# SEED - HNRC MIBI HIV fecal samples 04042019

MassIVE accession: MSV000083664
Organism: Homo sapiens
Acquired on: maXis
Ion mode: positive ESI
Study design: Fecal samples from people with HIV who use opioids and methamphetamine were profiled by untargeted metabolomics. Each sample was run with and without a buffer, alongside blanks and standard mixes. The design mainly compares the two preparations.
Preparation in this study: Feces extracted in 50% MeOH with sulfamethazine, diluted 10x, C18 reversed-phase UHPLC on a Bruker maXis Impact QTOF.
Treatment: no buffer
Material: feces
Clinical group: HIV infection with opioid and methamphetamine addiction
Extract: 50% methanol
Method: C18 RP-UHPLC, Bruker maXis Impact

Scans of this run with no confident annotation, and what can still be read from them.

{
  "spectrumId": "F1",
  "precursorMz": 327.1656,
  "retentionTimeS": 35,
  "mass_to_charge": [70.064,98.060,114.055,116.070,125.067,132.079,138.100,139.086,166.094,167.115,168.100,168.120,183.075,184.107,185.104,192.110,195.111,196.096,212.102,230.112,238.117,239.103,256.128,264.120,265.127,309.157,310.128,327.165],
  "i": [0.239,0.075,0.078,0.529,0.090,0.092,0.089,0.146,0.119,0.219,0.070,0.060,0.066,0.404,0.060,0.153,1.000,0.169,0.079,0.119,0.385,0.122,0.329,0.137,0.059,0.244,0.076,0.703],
  "label": ["C4H8N+","C5H8NO+","","C5H10NO2+","","C9H10N+","","C7H11N2O+","","","C9H14NO2+","","C8H11N2O3+","C8H14N3O2+","","","C10H15N2O2+","C10H14NO3+","","C9H16N3O4+ (loss of C5H7NO)","C11H16N3O3+ (loss of C3H7NO2)","C14H13N3O+•","C11H18N3O4+ (loss of C3H5NO)","","C12H17N4O3+ (loss of C2H6O2)","","","C14H23N4O5+ (precursor)"]
}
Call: C14H23N4O5+; most likely C14H22N4O5 as [M+H]+. No structure assigned.
Ranked candidates for C14H22N4O5 [M+H]+: Pro-Asn-Pro, NC(=O)CC(NC(=O)C1CCCN1)C(=O)N1CCCC1C(=O)O, p=5%; Asn-Pro-Pro, NC(=O)CC(N)C(=O)N1CCCC1C(=O)N1CCCC1C(=O)O, p=5%; not listed, p=90%

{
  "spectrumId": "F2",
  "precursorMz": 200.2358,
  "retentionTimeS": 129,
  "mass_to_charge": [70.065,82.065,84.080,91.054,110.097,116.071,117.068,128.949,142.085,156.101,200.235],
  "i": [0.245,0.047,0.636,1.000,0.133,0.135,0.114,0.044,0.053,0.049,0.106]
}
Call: Ranked ion formulas (unconfirmed): C13H30N+ 0.44. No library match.

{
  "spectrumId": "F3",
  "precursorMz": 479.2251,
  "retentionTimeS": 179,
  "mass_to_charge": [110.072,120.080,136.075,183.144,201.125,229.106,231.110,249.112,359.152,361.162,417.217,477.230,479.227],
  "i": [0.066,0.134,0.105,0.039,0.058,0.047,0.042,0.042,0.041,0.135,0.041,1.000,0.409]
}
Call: Best ion formula, uncertain: C21H36KN4O6+. This ion alone may not settle the call. Some main peaks are unassigned, so the spectrum may be mixed.

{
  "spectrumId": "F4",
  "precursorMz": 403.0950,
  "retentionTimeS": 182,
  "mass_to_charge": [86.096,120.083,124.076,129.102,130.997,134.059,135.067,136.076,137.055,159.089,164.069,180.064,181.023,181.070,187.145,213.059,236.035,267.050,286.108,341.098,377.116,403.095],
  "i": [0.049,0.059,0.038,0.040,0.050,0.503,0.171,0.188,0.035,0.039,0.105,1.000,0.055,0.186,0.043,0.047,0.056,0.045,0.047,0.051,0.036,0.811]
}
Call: Ranked ion formulas (unconfirmed): C19H19N2O6S+ 0.57. If right, neutral C19H18N2O6S, [M+H]+. Assuming C19H19N2O6S+: assigned ions: 341.098 C19H17O6+, 236.035 C11H10NO3S+, 181.023 C7H5N2O4+, 180.064 C9H10NO3+, 164.069 C9H10NO2+, 136.076 C8H10NO+, 134.059 C8H8NO+, 130.997 C4H3O5+, 86.096 C5H12N+. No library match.

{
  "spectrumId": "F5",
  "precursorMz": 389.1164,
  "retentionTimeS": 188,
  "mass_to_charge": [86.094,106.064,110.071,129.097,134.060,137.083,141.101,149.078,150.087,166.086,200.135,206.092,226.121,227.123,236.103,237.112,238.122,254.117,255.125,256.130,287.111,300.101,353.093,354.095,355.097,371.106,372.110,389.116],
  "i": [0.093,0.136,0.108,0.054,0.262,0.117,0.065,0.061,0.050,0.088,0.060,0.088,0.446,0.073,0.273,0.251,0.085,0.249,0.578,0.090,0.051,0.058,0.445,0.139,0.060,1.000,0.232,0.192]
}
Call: Precursor loses 2 H2O to 353.093. Fragments with one fitting formula: 106.064 C7H8N+. No formula scored well. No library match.

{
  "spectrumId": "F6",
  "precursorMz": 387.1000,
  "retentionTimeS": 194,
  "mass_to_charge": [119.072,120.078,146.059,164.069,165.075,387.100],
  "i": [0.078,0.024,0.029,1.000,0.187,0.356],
  "label": ["","","","C9H10NO2+","","C19H19N2O5S+ (precursor)"]
}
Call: Tentatively O=C(O)Cc1ccc(CCOc2ccc(CC3SC(=O)NC3=O)cc2)nc1 (C19H18N2O5S, [M+H]+). Class: Phenol ethers.
Ranked candidates for C19H18N2O5S [M+H]+: O=C(O)Cc1ccc(CCOc2ccc(CC3SC(=O)NC3=O)cc2)nc1, p=65%; not listed, p=35%

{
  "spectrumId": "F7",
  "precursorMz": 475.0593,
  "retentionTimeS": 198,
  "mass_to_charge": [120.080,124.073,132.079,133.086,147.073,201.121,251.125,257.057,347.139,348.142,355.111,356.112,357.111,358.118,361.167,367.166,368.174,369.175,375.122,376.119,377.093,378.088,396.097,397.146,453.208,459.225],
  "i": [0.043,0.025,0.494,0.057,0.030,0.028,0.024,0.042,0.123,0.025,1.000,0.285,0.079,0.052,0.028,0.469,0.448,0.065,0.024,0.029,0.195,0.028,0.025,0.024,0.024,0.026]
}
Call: Fragments with one fitting formula: 133.086 C6H13O3+, 132.079 C9H10N+. No formula scored well. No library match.

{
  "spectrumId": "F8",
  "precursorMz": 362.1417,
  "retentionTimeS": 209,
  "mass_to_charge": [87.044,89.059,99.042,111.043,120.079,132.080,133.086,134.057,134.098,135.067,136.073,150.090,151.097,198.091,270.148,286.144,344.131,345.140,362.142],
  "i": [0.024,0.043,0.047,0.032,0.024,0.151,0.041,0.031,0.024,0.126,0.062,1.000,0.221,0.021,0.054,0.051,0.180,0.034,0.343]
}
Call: Ranked ion formulas (unconfirmed): C13H25NNaO9+ 0.61; C19H24NO4S+ 0.37. If right, neutral C13H25NO9, [M+Na]+. Assuming C13H25NNaO9+: fragments: 344.131 C13H23NNaO8+, 150.090 C9H12NO+, 132.080 C9H10N+, 99.042 C5H7O2+, 89.059 C4H9O2+. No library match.

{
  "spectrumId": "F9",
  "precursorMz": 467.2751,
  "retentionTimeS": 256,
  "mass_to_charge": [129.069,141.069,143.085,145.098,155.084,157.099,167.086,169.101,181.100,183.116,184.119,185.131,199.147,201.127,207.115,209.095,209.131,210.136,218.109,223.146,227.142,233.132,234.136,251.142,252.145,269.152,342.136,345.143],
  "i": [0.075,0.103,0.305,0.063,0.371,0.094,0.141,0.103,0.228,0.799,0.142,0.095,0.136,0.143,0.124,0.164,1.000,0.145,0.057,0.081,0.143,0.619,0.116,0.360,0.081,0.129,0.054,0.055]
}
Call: Fragments with one fitting formula: 169.101 C13H13+, 157.099 C12H13+, 155.084 C12H11+, 143.085 C11H11+, 141.069 C11H9+, 129.069 C10H9+. No formula scored well. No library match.

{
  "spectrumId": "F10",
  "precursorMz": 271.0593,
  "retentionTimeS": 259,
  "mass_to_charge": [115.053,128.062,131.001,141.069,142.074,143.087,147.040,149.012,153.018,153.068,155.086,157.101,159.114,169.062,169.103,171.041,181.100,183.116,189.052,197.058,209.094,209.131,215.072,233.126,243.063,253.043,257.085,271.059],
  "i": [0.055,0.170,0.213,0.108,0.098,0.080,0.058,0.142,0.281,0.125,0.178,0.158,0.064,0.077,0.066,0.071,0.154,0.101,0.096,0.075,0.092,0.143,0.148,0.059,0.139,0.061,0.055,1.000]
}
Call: Composition C15H11O5+; not identified further.

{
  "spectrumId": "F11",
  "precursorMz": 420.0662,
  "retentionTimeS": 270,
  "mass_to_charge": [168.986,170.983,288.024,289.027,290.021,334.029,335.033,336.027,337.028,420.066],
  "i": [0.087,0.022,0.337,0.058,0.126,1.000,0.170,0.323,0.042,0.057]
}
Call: Precursor loses C5H8O4 to 288.024. Ranked ion formulas (unconfirmed): C15H16F2N3O7S+ 0.13. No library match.

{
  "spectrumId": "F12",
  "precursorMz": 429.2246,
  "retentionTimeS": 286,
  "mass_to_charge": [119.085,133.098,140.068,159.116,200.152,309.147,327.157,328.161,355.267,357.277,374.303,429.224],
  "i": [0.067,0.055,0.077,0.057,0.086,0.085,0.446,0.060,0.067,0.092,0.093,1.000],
  "label": ["C9H11+","","","C12H15+","","C20H21O3+","C20H23O4+","","","","","C23H34NaO6+ (precursor)"]
}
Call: Best ion formula, uncertain: C23H34NaO6+.

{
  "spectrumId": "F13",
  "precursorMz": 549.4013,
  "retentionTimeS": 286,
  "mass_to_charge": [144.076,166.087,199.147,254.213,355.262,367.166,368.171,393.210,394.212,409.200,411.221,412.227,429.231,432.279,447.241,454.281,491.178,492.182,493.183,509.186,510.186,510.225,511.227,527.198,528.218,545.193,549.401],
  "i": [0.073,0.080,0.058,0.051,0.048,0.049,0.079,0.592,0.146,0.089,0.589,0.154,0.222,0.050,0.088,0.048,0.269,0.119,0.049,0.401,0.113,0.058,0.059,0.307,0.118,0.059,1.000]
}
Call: Best ion formula, uncertain: C30H53N4O5+. This scan alone may not settle the call. Some main peaks are unassigned, so the spectrum may be mixed.

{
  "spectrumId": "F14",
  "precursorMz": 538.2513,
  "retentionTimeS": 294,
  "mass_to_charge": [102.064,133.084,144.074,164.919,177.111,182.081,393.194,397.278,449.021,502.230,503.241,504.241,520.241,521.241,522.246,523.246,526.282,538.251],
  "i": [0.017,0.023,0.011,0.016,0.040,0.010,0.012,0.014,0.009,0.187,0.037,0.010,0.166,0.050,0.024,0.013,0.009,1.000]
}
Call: Precursor loses 2 H2O to 502.230. Fragments with one fitting formula: 102.064 C3H8N3O+. Ranked ion formulas (unconfirmed): C29H36N3O7+ 0.09. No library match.

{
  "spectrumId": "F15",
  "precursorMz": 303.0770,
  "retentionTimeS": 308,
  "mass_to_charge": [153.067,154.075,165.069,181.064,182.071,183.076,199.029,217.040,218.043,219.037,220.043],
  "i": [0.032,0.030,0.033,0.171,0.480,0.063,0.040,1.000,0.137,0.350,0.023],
  "label": ["","","","C13H9O+","C13H10O+•","","","C13H10ClO+ (loss of C4H6O2)","","",""]
}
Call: Best ion formula, uncertain: C17H16ClO3+.
Ranked candidates for C17H17ClO4 [M+H-H2O]+: Fenirofibrate, CC(C)(Oc1ccc(C(O)c2ccc(Cl)cc2)cc1)C(=O)O, p=30%; not listed, p=70%
